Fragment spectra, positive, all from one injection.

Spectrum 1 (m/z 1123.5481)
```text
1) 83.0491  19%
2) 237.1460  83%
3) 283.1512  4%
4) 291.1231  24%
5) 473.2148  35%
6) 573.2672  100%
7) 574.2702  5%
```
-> Tentative composition C58H84NaO20+. Likely class: Benzodioxoles. RT 4.5 min.
Peaks: 291.1231 C16H19O5+ | 237.1460 C12H22NaO3+ | 83.0491 C5H7O+

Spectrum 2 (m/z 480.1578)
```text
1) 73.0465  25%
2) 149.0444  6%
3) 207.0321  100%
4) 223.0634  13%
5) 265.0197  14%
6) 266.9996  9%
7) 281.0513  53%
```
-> Reads as siloxane background ion. RT 4.4 min.

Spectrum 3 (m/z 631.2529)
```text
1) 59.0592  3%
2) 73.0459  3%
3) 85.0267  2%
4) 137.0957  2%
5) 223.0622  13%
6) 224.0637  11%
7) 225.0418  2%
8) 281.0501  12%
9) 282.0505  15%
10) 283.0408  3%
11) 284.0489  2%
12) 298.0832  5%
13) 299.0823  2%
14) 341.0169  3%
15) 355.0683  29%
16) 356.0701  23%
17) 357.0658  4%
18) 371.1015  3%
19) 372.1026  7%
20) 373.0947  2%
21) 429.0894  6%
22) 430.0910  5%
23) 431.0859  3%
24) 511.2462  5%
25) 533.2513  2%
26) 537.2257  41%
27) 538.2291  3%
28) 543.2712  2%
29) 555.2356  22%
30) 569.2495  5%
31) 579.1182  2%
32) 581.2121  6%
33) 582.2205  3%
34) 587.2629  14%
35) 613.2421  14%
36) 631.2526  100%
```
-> Neutral losses: H2O to 613.2421, CO2 to 587.2629. Low-mass fragments fit 59.0592 C2H7N2+. RT 4.7 min.

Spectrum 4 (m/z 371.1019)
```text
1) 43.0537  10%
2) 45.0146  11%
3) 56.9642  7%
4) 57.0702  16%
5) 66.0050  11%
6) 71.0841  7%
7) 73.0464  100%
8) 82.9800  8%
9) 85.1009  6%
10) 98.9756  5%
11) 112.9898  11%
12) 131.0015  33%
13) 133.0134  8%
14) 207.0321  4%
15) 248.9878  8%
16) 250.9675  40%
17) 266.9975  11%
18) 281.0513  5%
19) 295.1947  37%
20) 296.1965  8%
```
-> Reads as metal adduct ion. RT 4.4 min.

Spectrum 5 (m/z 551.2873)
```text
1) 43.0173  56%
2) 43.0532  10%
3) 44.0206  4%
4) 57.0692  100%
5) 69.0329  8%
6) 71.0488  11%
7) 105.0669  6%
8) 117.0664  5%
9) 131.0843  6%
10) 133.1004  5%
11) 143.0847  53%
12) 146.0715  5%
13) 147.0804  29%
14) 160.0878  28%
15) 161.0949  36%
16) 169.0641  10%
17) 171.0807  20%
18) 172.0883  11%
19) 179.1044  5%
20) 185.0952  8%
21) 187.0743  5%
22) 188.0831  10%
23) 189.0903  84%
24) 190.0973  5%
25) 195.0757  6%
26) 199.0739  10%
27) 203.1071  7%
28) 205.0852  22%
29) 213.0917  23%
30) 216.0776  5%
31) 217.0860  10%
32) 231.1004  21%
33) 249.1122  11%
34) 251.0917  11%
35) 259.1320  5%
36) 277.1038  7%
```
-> Likely formula C29H42O10 ([M+H]+, ion C29H43O10+). RT 4.3 min.
Peaks: 259.1320 C16H19O3+ | 251.0917 C13H15O5+ | 249.1122 C14H17O4+ | 231.1004 C14H15O3+ | 217.0860 C13H13O3+ | 213.0917 C14H13O2+ | 205.0852 C12H13O3+ | 203.1071 C13H15O2+ | 199.0739 C13H11O2+ | 189.0903 C12H13O2+ | 187.0743 C12H11O2+ | 185.0952 C13H13O+ | 172.0883 C12H12O+• | 171.0807 C12H11O+ | 169.0641 C12H9O+ | 161.0949 C11H13O+ | 160.0878 C11H12O+• | 147.0804 C10H11O+ | 143.0847 C11H11+ | 133.1004 C10H13+ | 131.0843 C10H11+ | 71.0488 C4H7O+ | 69.0329 C4H5O+ | 57.0692 C4H9+ | 43.0532 C3H7+ | 43.0173 C2H3O+

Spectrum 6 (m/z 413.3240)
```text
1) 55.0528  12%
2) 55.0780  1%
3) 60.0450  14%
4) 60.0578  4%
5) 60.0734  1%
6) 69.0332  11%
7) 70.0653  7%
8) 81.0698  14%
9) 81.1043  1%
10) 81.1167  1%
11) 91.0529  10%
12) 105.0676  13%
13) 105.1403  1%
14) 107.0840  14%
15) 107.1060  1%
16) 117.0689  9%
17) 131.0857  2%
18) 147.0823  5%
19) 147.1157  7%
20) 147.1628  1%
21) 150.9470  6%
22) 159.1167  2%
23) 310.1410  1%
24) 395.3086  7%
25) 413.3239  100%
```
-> Low-mass fragments fit 159.1167 C12H15+, 131.0857 C10H11+, 81.0698 C6H9+, 70.0653 C4H8N+, 60.0450 C2H6NO+. RT 4.8 min.

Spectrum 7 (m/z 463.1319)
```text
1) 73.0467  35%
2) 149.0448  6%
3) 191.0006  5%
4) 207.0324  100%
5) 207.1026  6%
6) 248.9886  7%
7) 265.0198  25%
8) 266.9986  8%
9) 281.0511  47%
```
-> Reads as siloxane background ion. RT 4.4 min.

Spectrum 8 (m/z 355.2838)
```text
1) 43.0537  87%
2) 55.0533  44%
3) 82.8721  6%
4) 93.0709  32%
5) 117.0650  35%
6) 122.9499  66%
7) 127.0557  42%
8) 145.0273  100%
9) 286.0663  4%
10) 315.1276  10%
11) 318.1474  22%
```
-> Ion formula C21H39O4+; adduct and structure open. RT 4.3 min.

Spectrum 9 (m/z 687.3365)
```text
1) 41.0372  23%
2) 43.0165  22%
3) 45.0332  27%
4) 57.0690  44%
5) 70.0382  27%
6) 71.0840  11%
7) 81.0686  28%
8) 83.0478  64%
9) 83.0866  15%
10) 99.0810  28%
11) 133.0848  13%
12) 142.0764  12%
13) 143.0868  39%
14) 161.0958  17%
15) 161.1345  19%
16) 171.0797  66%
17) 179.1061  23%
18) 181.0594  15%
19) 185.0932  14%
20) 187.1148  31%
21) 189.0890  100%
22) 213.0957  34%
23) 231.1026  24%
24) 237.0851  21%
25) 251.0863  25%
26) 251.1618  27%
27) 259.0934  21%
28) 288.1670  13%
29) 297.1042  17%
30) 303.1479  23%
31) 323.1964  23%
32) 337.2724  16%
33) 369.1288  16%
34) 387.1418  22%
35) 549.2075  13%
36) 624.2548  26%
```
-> Tentative composition C35H52NaO12+. A better scan would help confirm this. RT 4.6 min.
Peaks: 323.1964 C20H28NaO2+ | 288.1670 C16H25NaO3+• | 259.0934 C13H16NaO4+ | 251.0863 C20H11+ | 231.1026 C14H15O3+ | 213.0957 C7H17O7+ | 189.0890 C10H14NaO2+ | 185.0932 C11H14NaO+ | 179.1061 C11H15O2+ | 171.0797 C12H11O+ | 161.0958 C11H13O+ | 142.0764 C11H10+• | 133.0848 C6H13O3+ | 99.0810 C6H11O+ | 83.0478 C5H7O+ | 81.0686 C6H9+ | 57.0690 C4H9+ | 45.0332 C2H5O+

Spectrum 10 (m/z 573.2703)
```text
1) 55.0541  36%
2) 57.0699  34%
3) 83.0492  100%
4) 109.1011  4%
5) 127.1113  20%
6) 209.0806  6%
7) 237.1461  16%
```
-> [M+Na]+ of C29H42O10, probably Neohelmanthicin B, CC=C(C)C(=O)OC(c1cc(OC)c2c(c1)OCO2)C(C)OC(=O)C(C)(O)C(C)OC(=O)CCCCCCC. RT 4.4 min.
Possible structures for C29H42O10 [M+Na]+ (probability): Neohelmanthicin B, CC=C(C)C(=O)OC(c1cc(OC)c2c(c1)OCO2)C(C)OC(=O)C(C)(O)C(C)OC(=O)CCCCCCC (77%) | something else (23%)
Peaks: 209.0806 C11H13O4+ | 127.1113 C8H15O+ (*C(=O)CCCCCCC) | 109.1011 C8H13+ | 83.0492 C5H7O+ (*C(=O)C(C)=CC) | 57.0699 C4H9+ | 55.0541 C4H7+

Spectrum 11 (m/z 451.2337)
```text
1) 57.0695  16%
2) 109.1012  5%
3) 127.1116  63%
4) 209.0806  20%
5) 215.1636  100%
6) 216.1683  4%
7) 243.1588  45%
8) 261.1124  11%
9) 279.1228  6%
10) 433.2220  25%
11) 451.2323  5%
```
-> Neutral losses: H2O to 433.2220. Formula candidates: C24H35O8+ (92% of fragment height); C25H31N4O4+ (92% of fragment height). If right, neutral C24H34O8, [M+H]+. Assuming C24H35O8+: fragment formulas: 433.2220 C24H33O7+, 279.1228 C15H19O5+, 261.1124 C15H17O4+, 243.1588 C13H23O4+, 215.1636 C12H23O3+, 209.0806 C11H13O4+, 127.1116 C8H15O+, 109.1012 C8H13+, 57.0695 C4H9+. RT 4.5 min.

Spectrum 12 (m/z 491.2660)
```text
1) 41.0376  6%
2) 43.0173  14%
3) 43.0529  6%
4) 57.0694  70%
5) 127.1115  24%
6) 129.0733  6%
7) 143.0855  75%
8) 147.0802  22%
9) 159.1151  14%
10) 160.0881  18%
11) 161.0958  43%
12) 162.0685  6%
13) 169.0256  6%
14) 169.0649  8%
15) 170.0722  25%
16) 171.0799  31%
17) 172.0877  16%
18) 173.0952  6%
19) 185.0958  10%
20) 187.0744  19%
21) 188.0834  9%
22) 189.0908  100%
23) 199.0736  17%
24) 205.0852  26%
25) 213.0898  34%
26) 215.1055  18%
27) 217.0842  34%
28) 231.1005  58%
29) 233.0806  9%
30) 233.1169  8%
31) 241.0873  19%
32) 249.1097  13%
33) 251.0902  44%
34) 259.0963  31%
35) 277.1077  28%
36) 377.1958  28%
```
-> Likely formula C27H38O8 ([M+H]+, ion C27H39O8+). A better scan would help confirm this. RT 4.3 min.
Peaks: 377.1958 C21H29O6+ | 277.1077 C15H17O5+ | 259.0963 C15H15O4+ | 251.0902 C13H15O5+ | 249.1097 C14H17O4+ | 233.1169 C14H17O3+ | 233.0806 C13H13O4+ | 231.1005 C14H15O3+ | 217.0842 C13H13O3+ | 215.1055 C14H15O2+ | 213.0898 C14H13O2+ | 205.0852 C12H13O3+ | 199.0736 C13H11O2+ | 189.0908 C12H13O2+ | 187.0744 C12H11O2+ | 185.0958 C13H13O+ | 173.0952 C12H13O+ | 172.0877 C12H12O+• | 171.0799 C12H11O+ | 170.0722 C12H10O+• | 169.0649 C12H9O+ | 161.0958 C11H13O+ | 160.0881 C11H12O+• | 147.0802 C10H11O+ | 143.0855 C11H11+ | 127.1115 C8H15O+ | 57.0694 C4H9+ | 43.0529 C3H7+ | 43.0173 C2H3O+ | 41.0376 C3H5+

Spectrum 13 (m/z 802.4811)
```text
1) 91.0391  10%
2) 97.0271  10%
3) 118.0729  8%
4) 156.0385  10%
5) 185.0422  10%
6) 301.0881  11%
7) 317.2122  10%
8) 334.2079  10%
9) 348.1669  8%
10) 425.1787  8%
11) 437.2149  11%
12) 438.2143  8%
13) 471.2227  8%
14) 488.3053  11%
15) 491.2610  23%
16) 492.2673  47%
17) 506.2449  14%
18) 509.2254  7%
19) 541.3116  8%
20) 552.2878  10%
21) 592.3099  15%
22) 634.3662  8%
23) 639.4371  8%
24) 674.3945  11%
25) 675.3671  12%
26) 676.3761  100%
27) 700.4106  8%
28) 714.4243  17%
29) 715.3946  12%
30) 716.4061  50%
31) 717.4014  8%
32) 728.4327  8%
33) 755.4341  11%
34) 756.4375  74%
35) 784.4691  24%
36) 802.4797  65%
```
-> Neutral losses: H2O to 784.4691, C2H6O to 756.4375. Low-mass fragments fit 91.0391 C3H7O3+. RT 4.6 min.

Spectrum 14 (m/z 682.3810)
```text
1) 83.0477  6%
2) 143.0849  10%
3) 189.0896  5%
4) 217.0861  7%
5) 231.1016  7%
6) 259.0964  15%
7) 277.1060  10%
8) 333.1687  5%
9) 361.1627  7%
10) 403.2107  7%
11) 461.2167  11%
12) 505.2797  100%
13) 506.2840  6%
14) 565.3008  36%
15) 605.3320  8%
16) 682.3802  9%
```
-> [M+NH4]+ of C35H52O12; a weak lead is CC=C(C)C(=O)OC1C(C)=C2C(C1OC(=O)CCCCCCC)C(C)(OC(C)=O)CC(OC(=O)C(C)CC)C1(O)C2OC(=O)C1(C)O or something close to it. Likely class: Carboxylic acids and derivatives. RT 4.5 min.
Possible structures for C35H52O12 [M+NH4]+ (probability): CC=C(C)C(=O)OC1C(C)=C2C(C1OC(=O)CCCCCCC)C(C)(OC(C)=O)CC(OC(=O)C(C)CC)C1(O)C2OC(=O)C1(C)O (13%) | CC=C(C)C(=O)OC1C(C)=C2C(C1OC(=O)CCCC(C)CC)C(C)(OC(C)=O)CC(OC(=O)C(C)CC)C1(O)C2OC(=O)C1(C)O (5%) | something else (82%)
Peaks: 682.3802 precursor | 605.3320 C33H49O10+ (loss of C2H7NO2) | 565.3008 C30H45O10+ | 505.2797 C28H41O8+ | 461.2167 C25H33O8+ | 403.2107 C23H31O6+ | 361.1627 C20H25O6+ | 333.1687 C19H25O5+ | 277.1060 C15H17O5+ | 259.0964 C15H15O4+ | 231.1016 C14H15O3+ | 217.0861 C13H13O3+ | 189.0896 C12H13O2+ | 143.0849 C11H11+ | 83.0477 C5H7O+

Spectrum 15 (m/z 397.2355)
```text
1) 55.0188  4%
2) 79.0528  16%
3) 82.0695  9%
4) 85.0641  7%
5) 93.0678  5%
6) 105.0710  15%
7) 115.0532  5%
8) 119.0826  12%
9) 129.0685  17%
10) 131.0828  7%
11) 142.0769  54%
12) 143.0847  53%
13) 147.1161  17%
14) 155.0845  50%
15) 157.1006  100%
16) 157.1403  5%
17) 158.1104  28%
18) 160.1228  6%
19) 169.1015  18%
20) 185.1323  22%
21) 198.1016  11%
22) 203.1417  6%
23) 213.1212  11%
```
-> Tentative composition C25H33O4+. RT 4.6 min.
Peaks: 203.1417 C14H19O+ | 185.1323 C14H17+ | 169.1015 C13H13+ | 157.1006 C12H13+ | 155.0845 C12H11+ | 147.1161 C11H15+ | 143.0847 C11H11+ | 142.0769 C11H10+• | 129.0685 C10H9+ | 115.0532 C9H7+ | 85.0641 C5H9O+ | 55.0188 C3H3O+

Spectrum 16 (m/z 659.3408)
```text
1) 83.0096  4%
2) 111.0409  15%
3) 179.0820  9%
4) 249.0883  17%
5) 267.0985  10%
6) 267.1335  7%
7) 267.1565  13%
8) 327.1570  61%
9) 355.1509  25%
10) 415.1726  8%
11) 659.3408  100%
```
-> Formula candidates: C34H52NaO11+ (93% of fragment height). RT 4.4 min.

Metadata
Organism: Thapsia garganica
Preparation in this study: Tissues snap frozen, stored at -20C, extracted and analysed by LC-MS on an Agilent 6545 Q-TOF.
Dataset: Thapsia Chemical Defense
